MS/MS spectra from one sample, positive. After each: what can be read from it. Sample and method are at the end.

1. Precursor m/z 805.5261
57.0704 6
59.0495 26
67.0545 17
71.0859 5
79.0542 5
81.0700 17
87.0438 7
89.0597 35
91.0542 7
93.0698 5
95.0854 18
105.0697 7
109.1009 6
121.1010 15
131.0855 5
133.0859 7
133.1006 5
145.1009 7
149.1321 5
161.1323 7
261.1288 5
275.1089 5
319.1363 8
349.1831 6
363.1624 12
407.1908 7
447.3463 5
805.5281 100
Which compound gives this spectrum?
Likely formula C40H78O14 ([M+Na]+, ion C40H78NaO14+). This scan alone may not settle the call. (p = 0.84). Observed at 504 s.
Possible structures for C40H78O14 [M+Na]+ (probability): 39% CCCCCCCCCCCCCCCCCC(=O)OCCOCCOCCOCCOCCOCCOCCOCCOCCOCCOCC(=O)O; 61% not listed
Annotated peaks: 805.5281: precursor; 407.1908: C18H31O10+; 363.1624: C14H28NaO9+; 349.1831: C14H30NaO8+; 319.1363: C12H24NaO8+; 275.1089: C10H20NaO7+; 161.1323: C12H17+; 149.1321: C11H17+; 145.1009: C11H13+; 131.0855: C10H11+; 121.1010: C9H13+; 109.1009: C8H13+; 105.0697: C8H9+; 95.0854: C7H11+; 93.0698: C7H9+; 91.0542: C7H7+; 89.0597: C4H9O2+; 87.0438: C4H7O2+; 81.0700: C6H9+; 79.0542: C6H7+; 71.0859: C5H11+; 67.0545: C5H7+; 59.0495: C3H7O+; 57.0704: C4H9+

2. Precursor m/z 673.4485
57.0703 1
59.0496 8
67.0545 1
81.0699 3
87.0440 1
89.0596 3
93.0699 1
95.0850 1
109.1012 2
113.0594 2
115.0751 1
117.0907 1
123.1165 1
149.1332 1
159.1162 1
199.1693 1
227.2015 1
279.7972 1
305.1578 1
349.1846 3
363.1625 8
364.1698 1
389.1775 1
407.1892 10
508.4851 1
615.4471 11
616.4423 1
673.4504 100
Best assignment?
[M+Na]+ of C34H66O11; a weak lead is CCCCCCCCCCCCCCCCCC(=O)OCCOCCOCCOCCOCCOCCOCCOCC(=O)O or something close to it. Class: Carboxylic acids and derivatives. (p = 0.59). Observed at 506 s.
Possible structures for C34H66O11 [M+Na]+ (probability): 59% CCCCCCCCCCCCCCCCCC(=O)OCCOCCOCCOCCOCCOCCOCCOCC(=O)O; 41% not listed
Annotated peaks: 673.4504: precursor; 615.4471: C34H63O9+ (H3NaO2 lost); 389.1775: C16H30NaO9+; 363.1625: C14H28NaO9+; 305.1578: C12H26NaO7+; 199.1693: C12H23O2+; 159.1162: C12H15+; 149.1332: C11H17+; 123.1165: C9H15+; 117.0907: C6H13O2+; 115.0751: C6H11O2+; 113.0594: C6H9O2+; 109.1012: C8H13+; 95.0850: C7H11+; 93.0699: C7H9+; 89.0596: C4H9O2+; 87.0440: C4H7O2+; 81.0699: C6H9+; 67.0545: C5H7+; 59.0496: C3H7O+; 57.0703: C4H9+

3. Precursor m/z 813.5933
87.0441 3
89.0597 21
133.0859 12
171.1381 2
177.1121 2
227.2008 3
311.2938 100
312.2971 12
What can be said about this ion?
[M+H]+ of C42H84O14; a weak lead is CCCCCCCCCCCCCCCCCC(=O)OCCOCCOCCOCCOCCOCCOCCOCCOCCOCCOCCOCCO or something close to it. (p = 0.67). Observed at 506 s.
Possible structures for C42H84O14 [M+H]+ (probability): 67% CCCCCCCCCCCCCCCCCC(=O)OCCOCCOCCOCCOCCOCCOCCOCCOCCOCCOCCOCCO; 33% not listed
Annotated peaks: 311.2938: C20H39O2+; 89.0597: C4H9O2+

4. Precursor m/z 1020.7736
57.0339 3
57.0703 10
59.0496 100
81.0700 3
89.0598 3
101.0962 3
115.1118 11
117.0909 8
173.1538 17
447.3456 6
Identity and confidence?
Small ions: 173.1538 C10H21O2+, 117.0909 C6H13O2+, 115.1118 C7H15O+, 59.0496 C3H7O+, 57.0703 C4H9+. Observed at 507 s.

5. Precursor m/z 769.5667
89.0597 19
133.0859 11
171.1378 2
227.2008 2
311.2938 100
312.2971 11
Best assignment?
[M+H]+ of C40H80O13; a weak lead is CCCCCCCCCCCCCCCCCC(=O)OCCOCCOCCOCCOCCOCCOCCOCCOCCOCCOCCO or something close to it. (p = 0.67). Observed at 508 s.
Possible structures for C40H80O13 [M+H]+ (probability): 67% CCCCCCCCCCCCCCCCCC(=O)OCCOCCOCCOCCOCCOCCOCCOCCOCCOCCOCCO; 33% not listed
Annotated peaks: 311.2938: C20H39O2+; 89.0597: C4H9O2+

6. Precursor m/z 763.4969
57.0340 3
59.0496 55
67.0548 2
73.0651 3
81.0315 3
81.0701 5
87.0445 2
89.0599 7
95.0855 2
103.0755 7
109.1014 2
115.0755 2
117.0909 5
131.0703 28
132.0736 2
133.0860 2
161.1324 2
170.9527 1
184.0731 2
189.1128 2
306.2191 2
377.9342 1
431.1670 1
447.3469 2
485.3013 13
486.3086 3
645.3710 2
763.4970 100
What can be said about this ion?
Small ions: 131.0703 C6H11O3+, 117.0909 C6H13O2+, 103.0755 C5H11O2+, 89.0599 C4H9O2+, 81.0701 C6H9+, 73.0651 C4H9O+, 59.0496 C3H7O+, 57.0340 C3H5O+. Observed at 508 s.

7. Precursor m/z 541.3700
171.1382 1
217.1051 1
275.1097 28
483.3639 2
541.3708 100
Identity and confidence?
Likely CCCCCCCCCCCCCCCCCC(=O)OCCOCCOCCOCCOCC(=O)O or a close isomer (C28H54O8, [M+Na]+). (p = 0.79). Observed at 509 s.
Possible structures for C28H54O8 [M+Na]+ (probability): 79% CCCCCCCCCCCCCCCCCC(=O)OCCOCCOCCOCCOCC(=O)O; 21% not listed
Annotated peaks: 541.3708: precursor; 483.3639: C26H52NaO6+ (C2H2O2 lost); 275.1097: C10H20NaO7+; 217.1051: C8H18NaO5+

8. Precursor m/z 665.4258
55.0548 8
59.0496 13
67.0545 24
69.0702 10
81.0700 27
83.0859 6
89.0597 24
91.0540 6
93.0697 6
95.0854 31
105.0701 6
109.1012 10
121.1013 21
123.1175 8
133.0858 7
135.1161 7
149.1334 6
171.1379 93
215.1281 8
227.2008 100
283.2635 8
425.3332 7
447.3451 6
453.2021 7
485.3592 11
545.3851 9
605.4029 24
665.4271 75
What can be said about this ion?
Ion formula probably C35H62NaO10+. This scan alone may not settle the call. (p = 0.57). Observed at 511 s.
Annotated peaks: 665.4271: precursor; 605.4029: C33H58NaO8+ (C2H4O2 lost); 545.3851: C33H53O6+; 485.3592: C29H50NaO4+; 283.2635: C18H35O2+; 227.2008: C14H27O2+; 215.1281: C11H19O4+; 171.1379: C10H19O2+; 135.1161: C10H15+; 123.1175: C9H15+; 121.1013: C9H13+; 109.1012: C8H13+; 105.0701: C8H9+; 95.0854: C7H11+; 93.0697: C7H9+; 91.0540: C7H7+; 83.0859: C6H11+; 81.0700: C6H9+; 69.0702: C5H9+; 67.0545: C5H7+; 59.0496: C3H7O+; 55.0548: C4H7+

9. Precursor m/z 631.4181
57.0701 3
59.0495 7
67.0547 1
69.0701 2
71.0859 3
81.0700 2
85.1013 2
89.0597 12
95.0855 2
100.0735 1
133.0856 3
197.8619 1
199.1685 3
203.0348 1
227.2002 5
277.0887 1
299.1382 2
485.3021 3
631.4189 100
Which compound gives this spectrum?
Small ions: 95.0855 C7H11+, 89.0597 C4H9O2+, 85.1013 C6H13+, 81.0700 C6H9+, 71.0859 C5H11+, 69.0701 C5H9+, 67.0547 C5H7+, 59.0495 C3H7O+, 57.0701 C4H9+. Often a marker: 89.0597 (polyethylene glycol unit); isomers are possible. Observed at 512 s.

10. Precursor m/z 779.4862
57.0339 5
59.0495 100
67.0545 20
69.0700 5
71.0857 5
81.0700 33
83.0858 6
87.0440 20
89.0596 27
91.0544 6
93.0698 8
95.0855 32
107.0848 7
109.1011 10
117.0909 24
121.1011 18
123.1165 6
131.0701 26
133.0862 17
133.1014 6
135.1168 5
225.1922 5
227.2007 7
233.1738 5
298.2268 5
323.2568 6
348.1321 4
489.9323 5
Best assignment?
Small ions: 135.1168 C10H15+, 131.0701 C6H11O3+, 123.1165 C9H15+, 121.1011 C9H13+, 117.0909 C6H13O2+, 109.1011 C8H13+, 107.0848 C8H11+, 95.0855 C7H11+, 93.0698 C7H9+, 91.0544 C7H7+, 89.0596 C4H9O2+, 87.0440 C4H7O2+, 83.0858 C6H11+, 81.0700 C6H9+, 69.0700 C5H9+, 67.0545 C5H7+, 59.0495 C3H7O+, 57.0339 C3H5O+. Often a marker: 89.0596 (polyethylene glycol unit); isomers are possible. Observed at 516 s.

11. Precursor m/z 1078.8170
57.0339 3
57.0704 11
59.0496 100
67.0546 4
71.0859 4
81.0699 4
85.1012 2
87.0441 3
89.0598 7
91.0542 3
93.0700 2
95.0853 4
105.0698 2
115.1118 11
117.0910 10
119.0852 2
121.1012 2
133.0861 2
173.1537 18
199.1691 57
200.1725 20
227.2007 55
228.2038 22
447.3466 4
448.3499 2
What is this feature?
Small ions: 173.1537 C10H21O2+, 117.0910 C6H13O2+, 115.1118 C7H15O+, 89.0598 C4H9O2+, 59.0496 C3H7O+, 57.0704 C4H9+. Observed at 517 s.

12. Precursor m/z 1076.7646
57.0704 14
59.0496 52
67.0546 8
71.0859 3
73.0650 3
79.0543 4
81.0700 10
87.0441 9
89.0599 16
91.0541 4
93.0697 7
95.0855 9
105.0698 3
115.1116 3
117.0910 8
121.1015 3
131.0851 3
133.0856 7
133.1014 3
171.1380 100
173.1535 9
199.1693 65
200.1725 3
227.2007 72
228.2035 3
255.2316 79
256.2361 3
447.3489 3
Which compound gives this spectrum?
Small ions: 173.1535 C10H21O2+, 171.1380 C10H19O2+, 117.0910 C6H13O2+, 95.0855 C7H11+, 93.0697 C7H9+, 89.0599 C4H9O2+, 87.0441 C4H7O2+, 81.0700 C6H9+, 67.0546 C5H7+, 59.0496 C3H7O+, 57.0704 C4H9+. Often a marker: 89.0599 (polyethylene glycol unit); isomers are possible. Observed at 519 s.

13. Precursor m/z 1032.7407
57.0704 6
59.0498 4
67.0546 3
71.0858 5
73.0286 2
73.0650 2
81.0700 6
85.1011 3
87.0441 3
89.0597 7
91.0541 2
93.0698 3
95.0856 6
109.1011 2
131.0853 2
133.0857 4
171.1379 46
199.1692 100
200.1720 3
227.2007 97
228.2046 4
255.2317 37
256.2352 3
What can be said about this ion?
Small ions: 171.1379 C10H19O2+, 95.0856 C7H11+, 89.0597 C4H9O2+, 81.0700 C6H9+, 57.0704 C4H9+. Observed at 521 s.

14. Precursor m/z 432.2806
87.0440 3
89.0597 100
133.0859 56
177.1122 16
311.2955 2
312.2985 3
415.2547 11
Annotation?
[M+NH4]+ of C18H38O10, probably Nonaethylene glycol, OCCOCCOCCOCCOCCOCCOCCOCCOCCO. Class: Organooxygen compounds. (p = 0.87). Observed at 522 s.
Possible structures for C18H38O10 [M+NH4]+ (probability): 87% Nonaethylene glycol, OCCOCCOCCOCCOCCOCCOCCOCCOCCO; 13% not listed
Annotated peaks: 415.2547: C18H39O10+ (NH3 lost); 177.1122: C8H17O4+ (piece *CCOCCOCCOCCO); 89.0597: C4H9O2+ (piece *CCOCCO)

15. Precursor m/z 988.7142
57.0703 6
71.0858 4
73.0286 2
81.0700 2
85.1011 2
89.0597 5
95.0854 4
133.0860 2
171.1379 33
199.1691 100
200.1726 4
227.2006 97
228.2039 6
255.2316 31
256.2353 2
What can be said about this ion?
Likely formula C50H98O17 ([M+NH4]+, ion C50H102NO17+). (p = 0.75). Observed at 523 s.
Possible structures for C50H98O17 [M+NH4]+ (probability): 16% CCCCCCCCCCCC(=O)OCCOCCOCCOCCOCCOCCOCCOCCOCCOCCOCCOCCOCCOCCOC(=O)CCCCCCCCC (in silico); 84% not listed
Annotated peaks: 255.2316: C16H31O2+; 227.2006: C14H27O2+; 199.1691: C12H23O2+; 171.1379: C10H19O2+; 95.0854: C7H11+; 89.0597: C4H9O2+; 57.0703: C4H9+

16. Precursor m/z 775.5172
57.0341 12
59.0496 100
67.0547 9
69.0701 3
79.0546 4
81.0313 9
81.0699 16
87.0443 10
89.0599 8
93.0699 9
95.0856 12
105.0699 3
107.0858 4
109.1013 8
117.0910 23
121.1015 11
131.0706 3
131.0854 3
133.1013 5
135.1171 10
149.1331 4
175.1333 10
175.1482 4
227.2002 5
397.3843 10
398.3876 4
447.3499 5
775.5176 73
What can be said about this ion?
Small ions: 135.1171 C10H15+, 121.1015 C9H13+, 117.0910 C6H13O2+, 109.1013 C8H13+, 95.0856 C7H11+, 93.0699 C7H9+, 89.0599 C4H9O2+, 87.0443 C4H7O2+, 81.0699 C6H9+, 67.0547 C5H7+, 59.0496 C3H7O+, 57.0341 C3H5O+. Observed at 524 s.

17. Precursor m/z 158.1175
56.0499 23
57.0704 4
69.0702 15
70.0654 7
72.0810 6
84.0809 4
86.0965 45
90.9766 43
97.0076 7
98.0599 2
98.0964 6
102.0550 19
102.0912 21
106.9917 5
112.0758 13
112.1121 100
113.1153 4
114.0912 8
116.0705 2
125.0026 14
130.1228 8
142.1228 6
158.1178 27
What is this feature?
Likely formula C8H15NO2 ([M+H]+, ion C8H16NO2+). Class: Carboxylic acids and derivatives. (p = 0.88). Observed at 524 s.
Possible structures for C8H15NO2 [M+H]+ (probability): 7% 2-(ethenylamino)-4-methylpentanoic acid, C=CNC(CC(C)C)C(=O)O; 7% 2-methyl-4-(2-methylpropyl)-1,3-oxazolidin-5-one, CC(C)CC1NC(C)OC1=O; 86% not listed
Annotated peaks: 158.1178: precursor; 130.1228: C7H16NO+ (CO lost); 114.0912: C6H12NO+ (C2H4O lost); 112.1121: C7H14N+ (CH2O2 lost); 112.0758: C6H10NO+ (C2H6O lost); 102.0912: C5H12NO+ (C3H4O lost); 102.0550: C4H8NO2+ (C4H8 lost); 98.0964: C6H12N+ (C2H4O2 lost); 86.0965: C5H12N+ (C3H4O2 lost); 72.0810: C4H10N+ (C4H6O2 lost); 70.0654: C4H8N+ (C4H8O2 lost); 69.0702: C5H9+ (C3H7NO2 lost); 56.0499: C3H6N+

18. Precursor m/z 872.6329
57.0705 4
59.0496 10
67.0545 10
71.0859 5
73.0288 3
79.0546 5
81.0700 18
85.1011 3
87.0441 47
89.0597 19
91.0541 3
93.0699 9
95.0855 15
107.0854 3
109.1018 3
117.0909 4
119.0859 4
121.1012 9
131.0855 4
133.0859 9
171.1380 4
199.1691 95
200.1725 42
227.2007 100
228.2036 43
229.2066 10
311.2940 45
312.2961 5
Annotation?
Ion formula probably C44H90NO15+. (p = 0.56). Observed at 525 s.
Possible structures for C44H86O15 [M+NH4]+ (probability): 43% CCCCCCCCCCCCCCCCCC(=O)OCCOCCOCCOCCOCCOCCOCCOCCOCCOCCOCCOCCOC(C)=O; 57% not listed
Annotated peaks: 311.2940: C20H39O2+; 227.2007: C14H27O2+; 199.1691: C12H23O2+; 171.1380: C10H19O2+; 121.1012: C9H13+; 95.0855: C7H11+; 93.0699: C7H9+; 89.0597: C4H9O2+; 87.0441: C4H7O2+; 81.0700: C6H9+; 79.0546: C6H7+; 71.0859: C5H11+; 67.0545: C5H7+; 59.0496: C3H7O+; 57.0705: C4H9+

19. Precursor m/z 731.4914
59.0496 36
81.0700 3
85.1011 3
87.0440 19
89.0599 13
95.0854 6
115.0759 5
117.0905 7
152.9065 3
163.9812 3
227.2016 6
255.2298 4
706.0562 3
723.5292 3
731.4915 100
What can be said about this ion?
[M+Na]+ of C37H72O12; a weak lead is CCCCCCCCCCCCCCCCCC(=O)OCCOCCOCCOCCOCCOCCOCCOCCOCCC(=O)O or something close to it. This ion alone may not settle the call. (p = 0.52). Observed at 526 s.
Annotated peaks: 731.4915: precursor; 117.0905: C6H13O2+; 115.0759: C6H11O2+; 95.0854: C7H11+; 89.0599: C4H9O2+; 87.0440: C4H7O2+; 85.1011: C6H13+; 81.0700: C6H9+; 59.0496: C3H7O+

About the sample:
Species: Homo sapiens
Instrument: Q Exactive
Study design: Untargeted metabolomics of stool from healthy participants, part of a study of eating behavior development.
Clinical group: healthy
Method: C18 RP-UHPLC, Q Exactive, positive mode
Material: stool
Extract: ethanol-water (9:1)
Project: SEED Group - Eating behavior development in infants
Keywords: Metabolomics
Repository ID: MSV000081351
